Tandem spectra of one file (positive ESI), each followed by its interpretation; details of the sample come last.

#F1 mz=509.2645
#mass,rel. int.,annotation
70.0659,280,C4H8N+
81.0706,384,C6H9+
93.0705,340,C7H9+
95.0861,289,C7H11+
100.0396,414,C4H6NO2+
105.0704,318,C8H9+
107.0861,321,C8H11+
109.1016,388,C8H13+
121.1016,256,C9H13+
122.0603,257,C7H8NO+
138.0549,511,C7H8NO2+
139.0868,291,C7H11N2O+
183.0767,282,C8H11N2O3+
366.1570,291,C21H22N2O4+•
367.1648,257,C21H23N2O4+
394.2382,318,C25H32NO3+
475.2527,1000,
493.2567,726,
Likely formula C29H36N2O6 ([M+H]+, ion C29H37N2O6+). tR 675 s.

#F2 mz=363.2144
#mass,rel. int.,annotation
79.0549,140,C6H7+
81.0705,380,C6H9+
93.0704,153,C7H9+
95.0860,258,C7H11+
105.0702,152,C8H9+
107.0858,175,C8H11+
109.0652,160,C7H9O+
109.1014,160,C8H13+
119.0858,141,C9H11+
121.1013,140,C9H13+
123.0806,188,C8H11O+
182.0814,398,
184.0757,207,
211.0941,1000,C9H16NaO4+
237.1095,154,C11H18NaO4+
239.1250,220,C11H20NaO4+
319.1431,180,
347.1389,334,
Tentative composition C19H32NaO5+. Another ion of the same compound would help confirm this. tR 677 s.

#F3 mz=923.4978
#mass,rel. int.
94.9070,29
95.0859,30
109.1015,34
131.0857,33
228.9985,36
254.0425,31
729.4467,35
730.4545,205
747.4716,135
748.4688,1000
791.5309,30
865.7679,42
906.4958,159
The ion is C46H76NaO17+. Another ion of the same compound would help confirm this. tR 681 s.

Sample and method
Instrument: Q Exactive
Study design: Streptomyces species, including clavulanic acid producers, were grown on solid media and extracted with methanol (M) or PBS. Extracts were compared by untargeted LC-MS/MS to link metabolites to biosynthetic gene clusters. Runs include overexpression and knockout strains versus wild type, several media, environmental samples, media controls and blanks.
Medium: MYM
Extract: methanol
Run type: medium control
Data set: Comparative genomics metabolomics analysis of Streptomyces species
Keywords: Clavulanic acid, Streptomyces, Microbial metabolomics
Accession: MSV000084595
